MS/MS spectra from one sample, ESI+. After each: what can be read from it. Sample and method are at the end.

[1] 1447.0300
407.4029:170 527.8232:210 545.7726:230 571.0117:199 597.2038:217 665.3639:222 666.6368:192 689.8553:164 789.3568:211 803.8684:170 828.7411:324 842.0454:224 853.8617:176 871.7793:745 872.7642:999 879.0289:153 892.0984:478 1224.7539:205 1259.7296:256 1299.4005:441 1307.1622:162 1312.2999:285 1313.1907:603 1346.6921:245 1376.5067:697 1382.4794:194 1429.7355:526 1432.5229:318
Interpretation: Ion formula probably C79H150NO17P2+. Another ion of the same compound would help confirm this. Some main peaks are unassigned, so the spectrum may be mixed. Retention time: 4024 s.

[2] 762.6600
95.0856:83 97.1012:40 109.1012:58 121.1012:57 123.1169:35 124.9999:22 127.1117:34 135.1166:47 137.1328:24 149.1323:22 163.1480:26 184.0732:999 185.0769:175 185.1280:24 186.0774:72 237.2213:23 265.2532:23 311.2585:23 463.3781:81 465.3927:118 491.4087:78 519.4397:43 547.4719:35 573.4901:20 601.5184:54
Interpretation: Small ions: 121.1012 C9H13+, 109.1012 C8H13+, 95.0856 C7H11+. Retention time: 4030 s.

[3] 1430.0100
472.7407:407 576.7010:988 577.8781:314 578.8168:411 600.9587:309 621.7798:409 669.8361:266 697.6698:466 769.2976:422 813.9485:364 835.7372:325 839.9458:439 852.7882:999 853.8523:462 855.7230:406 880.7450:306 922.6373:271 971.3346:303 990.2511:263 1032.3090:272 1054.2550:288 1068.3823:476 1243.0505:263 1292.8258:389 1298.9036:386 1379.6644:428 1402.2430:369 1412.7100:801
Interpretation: Ion formula probably C79H147O17P2+. Another ion of the same compound would help confirm this. Some main peaks are unassigned, so the spectrum may be mixed. Retention time: 4031 s.

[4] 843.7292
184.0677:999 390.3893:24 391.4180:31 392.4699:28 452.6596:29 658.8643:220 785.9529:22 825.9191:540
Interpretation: Composition C49H100N2O6P+; not identified further. Retention time: 4031 s.

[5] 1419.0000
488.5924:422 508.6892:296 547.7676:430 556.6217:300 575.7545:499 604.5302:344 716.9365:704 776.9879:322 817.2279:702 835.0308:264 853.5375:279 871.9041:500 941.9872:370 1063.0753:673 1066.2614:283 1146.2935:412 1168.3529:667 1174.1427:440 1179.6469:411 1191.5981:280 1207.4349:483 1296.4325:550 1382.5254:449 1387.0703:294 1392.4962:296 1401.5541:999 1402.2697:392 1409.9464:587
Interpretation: Ion formula probably C77H146NO17P2+. A better scan would help confirm this. Some main peaks are unassigned, so the spectrum may be mixed. Retention time: 4032 s.

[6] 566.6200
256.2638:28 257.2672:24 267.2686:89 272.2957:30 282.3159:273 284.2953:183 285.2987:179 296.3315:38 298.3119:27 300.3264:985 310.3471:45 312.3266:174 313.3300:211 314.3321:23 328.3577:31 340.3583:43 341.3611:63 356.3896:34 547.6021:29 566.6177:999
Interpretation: Tentative formulas, best first: C38H80NO+ (75% of fragment height). The first would be C38H79NO as [M+H]+. Under C38H80NO+: main product ions: 340.3583 C22H46NO+, 312.3266 C20H42NO+, 310.3471 C21H44N+, 300.3264 C19H42NO+, 284.2953 C18H38NO+, 282.3159 C19H40N+, 267.2686 C18H35O+. Retention time: 4032 s.

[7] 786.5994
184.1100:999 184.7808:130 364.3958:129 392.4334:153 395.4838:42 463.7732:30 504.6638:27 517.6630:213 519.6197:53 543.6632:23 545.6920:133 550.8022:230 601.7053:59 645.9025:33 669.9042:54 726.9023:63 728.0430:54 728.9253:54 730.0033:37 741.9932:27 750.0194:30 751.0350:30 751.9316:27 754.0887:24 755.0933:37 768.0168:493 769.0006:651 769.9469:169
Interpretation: Ion formula probably C44H85NO8P+. A better scan would help confirm this. Retention time: 4033 s.

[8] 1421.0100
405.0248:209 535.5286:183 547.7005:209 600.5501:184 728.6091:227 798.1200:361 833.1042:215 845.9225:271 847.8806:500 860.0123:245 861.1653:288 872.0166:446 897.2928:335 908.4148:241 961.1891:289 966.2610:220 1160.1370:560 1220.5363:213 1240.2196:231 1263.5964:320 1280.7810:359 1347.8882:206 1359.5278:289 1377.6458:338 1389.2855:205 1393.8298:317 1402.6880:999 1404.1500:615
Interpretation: Ion formula probably C77H146NO17P2+. The selected precursor is its M+2 isotope peak. Retention time: 4034 s.

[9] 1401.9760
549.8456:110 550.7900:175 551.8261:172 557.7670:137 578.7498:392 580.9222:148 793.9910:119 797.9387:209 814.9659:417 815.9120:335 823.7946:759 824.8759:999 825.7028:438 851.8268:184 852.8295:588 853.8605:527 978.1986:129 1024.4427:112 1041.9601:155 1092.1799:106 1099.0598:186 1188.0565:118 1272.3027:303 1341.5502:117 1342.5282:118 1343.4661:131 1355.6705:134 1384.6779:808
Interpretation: Ion formula probably C77H143O17P2+. Another ion of the same compound would help confirm this. Some main peaks are unassigned, so the spectrum may be mixed. Retention time: 4035 s.

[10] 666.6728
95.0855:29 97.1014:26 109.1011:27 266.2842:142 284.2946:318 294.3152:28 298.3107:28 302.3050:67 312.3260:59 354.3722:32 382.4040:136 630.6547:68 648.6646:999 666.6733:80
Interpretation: A weak lead: Cer 43:0;O2, C43H87NO3, [M+H]+. (p = 0.53). Retention time: 4035 s.
Peaks:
- 266.2842: C18H36N+
- 284.2946: C18H38NO+
- 302.3050: C18H40NO2+
- 312.3260: C20H42NO+
- 382.4040: C25H52NO+
- 630.6547: C43H84NO+ (loss of 2 H2O)
- 648.6646: C43H86NO2+ (loss of H2O)
- 666.6733: precursor

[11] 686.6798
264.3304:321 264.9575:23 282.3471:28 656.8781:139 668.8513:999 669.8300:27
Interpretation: Composition C46H88NO2+; not identified further. A better scan would help confirm this. Some main peaks are unassigned, so the spectrum may be mixed. Retention time: 4038 s.

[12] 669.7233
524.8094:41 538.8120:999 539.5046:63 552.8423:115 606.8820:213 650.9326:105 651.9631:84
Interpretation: Likely inorganic or metal-containing ion. A better scan would help confirm this. (p = 0.76). Retention time: 4040 s.

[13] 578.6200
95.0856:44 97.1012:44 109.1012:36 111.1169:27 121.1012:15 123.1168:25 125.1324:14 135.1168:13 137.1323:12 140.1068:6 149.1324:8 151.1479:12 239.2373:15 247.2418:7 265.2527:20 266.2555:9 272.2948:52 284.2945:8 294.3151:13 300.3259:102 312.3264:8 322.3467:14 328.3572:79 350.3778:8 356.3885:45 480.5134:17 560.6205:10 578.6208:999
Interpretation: Small ions: 151.1479 C11H19+, 149.1324 C11H17+, 137.1323 C10H17+, 135.1168 C10H15+, 125.1324 C9H17+, 123.1168 C9H15+, 121.1012 C9H13+, 111.1169 C8H15+, 109.1012 C8H13+, 97.1012 C7H13+, 95.0856 C7H11+. Tentative formulas, best first: C39H80NO+ (97% of fragment height). Retention time: 4042 s.

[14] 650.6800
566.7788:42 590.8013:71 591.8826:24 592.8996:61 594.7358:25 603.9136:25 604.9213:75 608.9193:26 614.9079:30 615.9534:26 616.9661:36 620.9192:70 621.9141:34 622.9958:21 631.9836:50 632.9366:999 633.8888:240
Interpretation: Likely inorganic or metal-containing ion. (p = 0.80). Retention time: 4043 s.

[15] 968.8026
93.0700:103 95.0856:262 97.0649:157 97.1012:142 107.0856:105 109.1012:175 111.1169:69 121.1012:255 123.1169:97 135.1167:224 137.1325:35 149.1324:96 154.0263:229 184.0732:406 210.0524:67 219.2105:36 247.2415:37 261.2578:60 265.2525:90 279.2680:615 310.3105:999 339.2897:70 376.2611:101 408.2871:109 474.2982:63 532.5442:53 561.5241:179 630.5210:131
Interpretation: C57H111NO8P+; most likely C57H110NO8P as [M+H]+. No structure assigned. (p = 0.76). Retention time: 4047 s.
Chance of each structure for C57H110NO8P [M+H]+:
- CCCCCCCCC=CCCCCCCCC(=O)OC(COC=CCCCCCCCCCCCCCC)COP(=O)(O)OCCNC(=O)CCCCCCCCCCCCCCCCC, p=10%
- other, p=90%
Peaks:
- 93.0700: C7H9+
- 95.0856: C7H11+
- 97.0649: C6H9O+
- 97.1012: C7H13+
- 107.0856: C8H11+
- 109.1012: C8H13+
- 111.1169: C8H15+
- 121.1012: C9H13+
- 123.1169: C9H15+
- 135.1167: C10H15+
- 149.1324: C11H17+
- 154.0263: C3H9NO4P+
- 184.0732: C5H15NO4P+
- 210.0524: C6H13NO5P+
- 261.2578: C19H33+
- 265.2525: C18H33O+
- 279.2680: C19H35O+
- 310.3105: C20H40NO+
- 339.2897: C21H39O3+
- 561.5241: C37H69O3+
- 630.5210: C36H73NO5P+

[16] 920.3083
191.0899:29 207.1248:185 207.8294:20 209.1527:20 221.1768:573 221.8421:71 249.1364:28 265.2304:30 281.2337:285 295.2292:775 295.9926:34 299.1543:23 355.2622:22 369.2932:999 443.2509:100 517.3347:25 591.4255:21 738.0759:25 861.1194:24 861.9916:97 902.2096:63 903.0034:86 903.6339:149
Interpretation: Ion formula probably C39H54NO24+. A better scan would help confirm this. (p = 0.55). Retention time: 4054 s.
Peaks:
- 207.1248: C12H17NO2+•
- 221.1768: C14H23NO+•
- 295.2292: C21H29N+•

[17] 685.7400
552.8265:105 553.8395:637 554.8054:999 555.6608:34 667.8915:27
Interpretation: Likely inorganic or metal-containing ion. A better scan would help confirm this. (p = 0.65). Retention time: 4055 s.

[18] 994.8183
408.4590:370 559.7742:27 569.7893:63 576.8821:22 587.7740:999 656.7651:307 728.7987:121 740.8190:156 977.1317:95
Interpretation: Ion formula probably C59H113NO8P+. A better scan would help confirm this. Retention time: 4056 s.

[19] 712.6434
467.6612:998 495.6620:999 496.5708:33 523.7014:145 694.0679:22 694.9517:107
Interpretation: Ion formula probably C43H86NO6+. Some main peaks are unassigned, so the spectrum may be mixed. Retention time: 4058 s.

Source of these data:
Species: Homo sapiens
Mass spectrometer: LTQ Orbitrap Velos
Material: primary human airway epithelial cells
Method: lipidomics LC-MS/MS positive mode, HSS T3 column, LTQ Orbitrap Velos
Treatment: mock infection
Time: 12 h
Title: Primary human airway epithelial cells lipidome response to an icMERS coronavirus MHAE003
